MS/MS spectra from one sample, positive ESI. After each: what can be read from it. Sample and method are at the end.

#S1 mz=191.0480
1. 58.9987=7
2. 72.0809=7 <C4H10N+>
3. 76.0201=6
4. 84.0814=10 <C5H10N+>
5. 88.0218=100 <C3H6NS+>
6. 89.0259=4
7. 110.0709=14
8. 130.0925=4
9. 136.0609=17
10. 144.1141=11
Which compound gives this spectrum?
Best ion formula, uncertain: C6H11N2O3S+. The call may need more than this one scan. Estimated probability 0.82. Eluted at 0.3 min.
Structure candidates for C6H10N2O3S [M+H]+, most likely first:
- 0.16 2-[[(4R)-1,3-thiazolidine-4-carbonyl]amino]acetic acid, O=C(O)CNC(=O)C1CSCN1 (in silico)
- 0.84 other

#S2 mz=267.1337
1. 86.0979=9
2. 103.0555=12
3. 110.0714=18
4. 116.0700=9 <C5H10NO2+>
5. 120.0803=100
6. 121.0829=9
7. 129.1023=9
8. 137.0459=11 <C7H7NO2+•>
9. 158.0912=14
10. 175.1193=20
Which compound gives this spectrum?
Tentatively H-Thr-Phe-OH, CC(O)C(N)C(=O)NC(Cc1ccccc1)C(=O)O or a related isomer (C13H18N2O4, [M+H]+). Estimated probability 0.56. Eluted at 0.5 min.
Structure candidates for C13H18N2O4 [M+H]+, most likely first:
- 0.10 H-Thr-Phe-OH, CC(O)C(N)C(=O)NC(Cc1ccccc1)C(=O)O
- 0.90 other

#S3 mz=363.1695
1. 72.0817=22
2. 86.0969=22 <C5H12N+>
3. 127.0860=62 <C6H11N2O+>
4. 140.0685=28 <C5H8N4O+•>
5. 141.1011=65 <C7H13N2O+>
6. 150.0565=25
7. 152.0683=15
8. 169.0967=46 <C8H13N2O2+>
9. 184.1078=14 <C8H14N3O2+>
10. 186.1230=100 <C8H16N3O2+>
Annotation?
Tentatively Asn-Val-Met, CSCCC(NC(=O)C(NC(=O)C(N)CC(N)=O)C(C)C)C(=O)O or a related isomer (C14H26N4O5S, [M+H]+). Likely class: Polypeptides. Estimated probability 0.55. Eluted at 1.0 min.
Structure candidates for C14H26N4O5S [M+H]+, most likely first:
- 0.55 Asn-Val-Met, CSCCC(NC(=O)C(NC(=O)C(N)CC(N)=O)C(C)C)C(=O)O
- 0.45 other

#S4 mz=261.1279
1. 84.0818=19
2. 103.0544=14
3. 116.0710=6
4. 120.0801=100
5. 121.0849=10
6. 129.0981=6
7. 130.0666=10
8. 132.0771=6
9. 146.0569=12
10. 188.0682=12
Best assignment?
By mass alone: 103.0544 C8H7+. Formula: undetermined. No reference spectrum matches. Eluted at 1.8 min.

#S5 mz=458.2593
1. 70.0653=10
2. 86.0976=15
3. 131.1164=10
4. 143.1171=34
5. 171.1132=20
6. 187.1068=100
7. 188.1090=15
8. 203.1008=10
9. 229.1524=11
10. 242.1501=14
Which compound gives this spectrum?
By mass alone: 70.0653 C4H8N+. Formula: undetermined. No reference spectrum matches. Eluted at 2.3 min.

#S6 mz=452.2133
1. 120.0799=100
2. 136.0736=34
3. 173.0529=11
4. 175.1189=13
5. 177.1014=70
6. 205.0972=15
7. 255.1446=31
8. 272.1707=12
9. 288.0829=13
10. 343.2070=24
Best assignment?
Formula: undetermined. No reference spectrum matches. Eluted at 2.4 min.

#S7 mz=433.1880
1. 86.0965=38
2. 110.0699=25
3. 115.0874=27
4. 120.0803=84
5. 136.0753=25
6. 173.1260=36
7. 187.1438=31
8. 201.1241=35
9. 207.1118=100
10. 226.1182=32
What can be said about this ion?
By mass alone: 136.0753 C8H10NO+, 86.0965 C5H12N+. Commonly read as 136.0753 (tyrosine immonium), 86.0965 (leucine or isoleucine immonium), though other structures fit. Formula: undetermined. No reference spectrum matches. Eluted at 2.6 min.

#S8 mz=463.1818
1. 86.0968=16 <C5H12N+>
2. 110.0714=15 <C5H8N3+>
3. 120.0795=27
4. 129.1030=19
5. 136.0751=29 <C8H10NO+>
6. 146.0596=21 <C9H8NO+>
7. 159.0911=23 <C10H11N2+>
8. 188.0695=100 <C11H10NO2+>
9. 189.0734=18
10. 225.1003=27
What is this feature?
C21H27N4O8+; most likely C21H26N4O8 as [M+H]+. No structure assigned. Estimated probability 0.74. Eluted at 2.7 min.

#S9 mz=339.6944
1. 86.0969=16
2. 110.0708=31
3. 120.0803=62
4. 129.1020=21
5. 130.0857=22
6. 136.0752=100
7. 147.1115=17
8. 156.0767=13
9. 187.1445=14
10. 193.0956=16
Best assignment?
By mass alone: 136.0752 C8H10NO+, 130.0857 C6H12NO2+, 110.0708 C5H8N3+. Commonly read as 136.0752 (tyrosine immonium), 110.0708 (histidine immonium), though other structures fit. Formula: undetermined. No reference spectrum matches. Eluted at 2.7 min.

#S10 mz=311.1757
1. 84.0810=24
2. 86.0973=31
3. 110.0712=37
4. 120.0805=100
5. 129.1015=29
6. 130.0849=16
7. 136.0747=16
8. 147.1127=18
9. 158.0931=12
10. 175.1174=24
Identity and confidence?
By mass alone: 147.1127 C6H15N2O2+, 84.0810 C5H10N+. Commonly read as 84.0810 (lysine or pipecolate immonium), though other structures fit. Formula: undetermined. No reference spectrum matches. Eluted at 2.8 min.

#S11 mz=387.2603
1. 70.0654=21 <C4H8N+>
2. 86.0966=67 <C5H12N+>
3. 110.0712=29 <C5H8N3+>
4. 120.0798=33
5. 129.1015=49
6. 132.1006=34 <C6H14NO2+>
7. 157.1338=52 <C8H17N2O+>
8. 185.1271=35 <C9H17N2O2+>
9. 203.1384=24 <C9H19N2O3+>
10. 229.1544=100 <C11H21N2O3+>
What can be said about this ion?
Best ion formula, uncertain: C18H35N4O5+. This ion alone may not settle the call. Estimated probability 0.56. Eluted at 3.0 min.

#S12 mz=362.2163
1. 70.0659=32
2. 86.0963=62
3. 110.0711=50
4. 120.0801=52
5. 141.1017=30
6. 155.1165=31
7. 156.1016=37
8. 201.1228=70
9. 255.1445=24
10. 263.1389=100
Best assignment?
Best ion formula, uncertain: C17H32NO7+. The call may need more than this one scan. Eluted at 3.1 min.

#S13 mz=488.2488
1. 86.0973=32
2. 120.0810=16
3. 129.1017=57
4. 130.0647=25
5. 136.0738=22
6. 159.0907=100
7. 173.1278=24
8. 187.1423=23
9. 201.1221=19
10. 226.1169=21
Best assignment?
By mass alone: 173.1278 C8H17N2O2+, 159.0907 C10H11N2+, 130.0647 C9H8N+. Commonly read as 159.0907 (tryptophan immonium), 130.0647 (indole methylene), though other structures fit. Formula: undetermined. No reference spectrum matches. Eluted at 3.1 min.

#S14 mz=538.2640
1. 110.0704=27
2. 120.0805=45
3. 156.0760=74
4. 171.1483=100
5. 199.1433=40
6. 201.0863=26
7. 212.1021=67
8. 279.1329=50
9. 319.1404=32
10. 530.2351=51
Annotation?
By mass alone: 156.0760 C6H10N3O2+, 110.0704 C5H8N3+. Commonly read as 110.0704 (histidine immonium), though other structures fit. Formula: undetermined. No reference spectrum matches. Eluted at 3.2 min.

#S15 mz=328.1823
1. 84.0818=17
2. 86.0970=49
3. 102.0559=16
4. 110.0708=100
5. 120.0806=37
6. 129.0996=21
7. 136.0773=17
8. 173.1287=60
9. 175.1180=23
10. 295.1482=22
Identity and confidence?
By mass alone: 110.0708 C5H8N3+. Commonly read as 110.0708 (histidine immonium), though other structures fit. Formula: undetermined. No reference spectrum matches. Eluted at 3.3 min.

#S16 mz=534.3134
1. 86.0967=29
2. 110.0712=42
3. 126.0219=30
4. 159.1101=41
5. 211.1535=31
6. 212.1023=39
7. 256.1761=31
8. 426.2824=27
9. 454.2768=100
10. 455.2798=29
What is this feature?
By mass alone: 86.0967 C5H12N+. Commonly read as 86.0967 (leucine or isoleucine immonium), though other structures fit. Formula: undetermined. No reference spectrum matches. Eluted at 3.4 min.

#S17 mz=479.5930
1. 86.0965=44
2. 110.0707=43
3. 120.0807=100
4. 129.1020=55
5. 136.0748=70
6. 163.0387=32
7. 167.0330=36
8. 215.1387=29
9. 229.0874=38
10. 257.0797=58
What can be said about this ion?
By mass alone: 110.0707 C5H8N3+, 86.0965 C5H12N+. Commonly read as 110.0707 (histidine immonium), 86.0965 (leucine or isoleucine immonium), though other structures fit. Formula: undetermined. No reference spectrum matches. Eluted at 3.4 min.

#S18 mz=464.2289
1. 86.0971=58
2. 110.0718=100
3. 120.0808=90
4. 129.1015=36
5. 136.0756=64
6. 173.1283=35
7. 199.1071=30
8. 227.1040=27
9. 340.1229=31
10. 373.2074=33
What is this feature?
By mass alone: 136.0756 C8H10NO+. Commonly read as 136.0756 (tyrosine immonium), though other structures fit. Formula: undetermined. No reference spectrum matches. Eluted at 3.4 min.

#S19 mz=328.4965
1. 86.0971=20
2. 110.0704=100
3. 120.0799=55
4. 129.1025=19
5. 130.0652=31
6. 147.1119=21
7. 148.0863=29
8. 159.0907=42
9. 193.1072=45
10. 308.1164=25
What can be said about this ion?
By mass alone: 110.0704 C5H8N3+. Commonly read as 110.0704 (histidine immonium), though other structures fit. Formula: undetermined. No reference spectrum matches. Eluted at 3.4 min.

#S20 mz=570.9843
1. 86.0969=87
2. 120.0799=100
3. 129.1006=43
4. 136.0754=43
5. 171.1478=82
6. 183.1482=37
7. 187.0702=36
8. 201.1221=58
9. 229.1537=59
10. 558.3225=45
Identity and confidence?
By mass alone: 136.0754 C8H10NO+. Commonly read as 136.0754 (tyrosine immonium), though other structures fit. Formula: undetermined. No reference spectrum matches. Eluted at 3.4 min.

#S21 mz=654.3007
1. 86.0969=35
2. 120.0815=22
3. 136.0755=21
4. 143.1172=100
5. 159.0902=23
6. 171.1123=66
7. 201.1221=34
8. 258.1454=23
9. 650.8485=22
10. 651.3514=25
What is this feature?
By mass alone: 171.1123 C8H15N2O2+, 143.1172 C7H15N2O+, 136.0755 C8H10NO+. Commonly read as 136.0755 (tyrosine immonium), though other structures fit. Formula: undetermined. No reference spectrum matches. Eluted at 3.5 min.

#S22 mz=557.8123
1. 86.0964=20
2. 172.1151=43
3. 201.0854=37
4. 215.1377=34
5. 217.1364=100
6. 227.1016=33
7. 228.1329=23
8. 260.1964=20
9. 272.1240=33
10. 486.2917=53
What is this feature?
By mass alone: 86.0964 C5H12N+. Commonly read as 86.0964 (leucine or isoleucine immonium), though other structures fit. Formula: undetermined. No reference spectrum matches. Eluted at 3.6 min.

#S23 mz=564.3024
1. 86.0974=46
2. 120.0806=100
3. 155.0805=49 <C7H11N2O2+>
4. 159.0910=54 <C10H11N2+>
5. 171.1107=33
6. 201.1224=70 <C9H17N2O3+>
7. 237.1227=44 <C12H17N2O3+>
8. 249.1232=72 <C13H17N2O3+>
9. 277.1176=64 <C14H17N2O4+>
10. 451.1994=47
Which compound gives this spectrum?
C27H42N5O8+; most likely C27H41N5O8 as [M+H]+. No structure assigned. This scan alone may not settle the call. Estimated probability 0.87. Eluted at 3.7 min.
Structure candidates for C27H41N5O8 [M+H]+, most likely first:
- 0.10 CC(C)CC(NC(=O)C(CCC(=O)O)NC(=O)C(N)Cc1ccccc1)C(=O)NCC(=O)NC(C(=O)O)C(C)C (in silico)
- 0.90 other

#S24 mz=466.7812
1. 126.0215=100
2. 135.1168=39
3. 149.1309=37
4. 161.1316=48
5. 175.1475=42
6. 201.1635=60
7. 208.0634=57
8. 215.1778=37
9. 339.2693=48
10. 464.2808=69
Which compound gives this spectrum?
By mass alone: 161.1316 C12H17+, 135.1168 C10H15+. Formula: undetermined. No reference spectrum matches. Eluted at 4.2 min.

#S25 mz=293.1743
1. 109.0648=10 <C7H9O+>
2. 135.0782=4
3. 137.0590=100 <C8H9O2+>
4. 138.0633=12
5. 163.0745=13 <C10H11O2+>
6. 175.0748=4
7. 177.0891=48
8. 178.0937=5
9. 189.0935=5
10. 191.1078=6
Which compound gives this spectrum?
Best ion formula, uncertain: C17H25O4+. This ion alone may not settle the call. Estimated probability 0.80. Eluted at 4.4 min.

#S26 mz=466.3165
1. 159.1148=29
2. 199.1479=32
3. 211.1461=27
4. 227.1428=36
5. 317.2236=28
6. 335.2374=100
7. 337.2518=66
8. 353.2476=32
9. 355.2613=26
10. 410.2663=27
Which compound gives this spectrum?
Ion formula C26H44NO6+; adduct and structure open. Eluted at 4.4 min.

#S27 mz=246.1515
1. 58.9969=15
2. 81.0702=21 <C6H9+>
3. 86.9906=17 <C3H3OS+>
4. 87.0268=21 <C4H7S+>
5. 101.0419=11 <C5H9S+>
6. 105.0010=11 <C3H5O2S+>
7. 142.1587=100 <C9H20N+>
8. 200.1457=52 <C11H22NS+ loss of CH2O2>
9. 229.1237=15
10. 246.1500=21 <C12H24NO2S+ (precursor)>
Which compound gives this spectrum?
[M+H]+ of C12H23NO2S; best candidate, uncertain: 2-octyl-1,3-thiazolidine-4-carboxylic acid, CCCCCCCCC1NC(C(=O)O)CS1. Likely class: Carboxylic acids and derivatives. This scan alone may not settle the call. Estimated probability 0.62. Eluted at 4.6 min.
Structure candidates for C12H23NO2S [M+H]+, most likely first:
- 0.62 2-octyl-1,3-thiazolidine-4-carboxylic acid, CCCCCCCCC1NC(C(=O)O)CS1
- 0.38 other

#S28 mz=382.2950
1. 85.0290=54 <C4H5O2+>
2. 97.1014=11 <C7H13+>
3. 109.1010=26 <C8H13+>
4. 123.1169=20 <C9H15+>
5. 144.1001=29
6. 147.1184=8
7. 153.1272=11 <C10H17O+>
8. 203.1777=15
9. 255.1561=12
10. 382.2948=100 <C22H40NO4+ (precursor)>
Annotation?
Best ion formula, uncertain: C22H40NO4+. This scan alone may not settle the call. Estimated probability 0.78. Eluted at 5.7 min.

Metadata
Sample origin: Mus musculus
Acquired on: impact
Study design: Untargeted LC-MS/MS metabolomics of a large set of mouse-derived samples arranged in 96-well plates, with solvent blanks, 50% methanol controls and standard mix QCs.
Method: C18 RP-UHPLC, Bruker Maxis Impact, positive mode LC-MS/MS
Keywords: GNPS, Metabolomics, mus musculus
Repository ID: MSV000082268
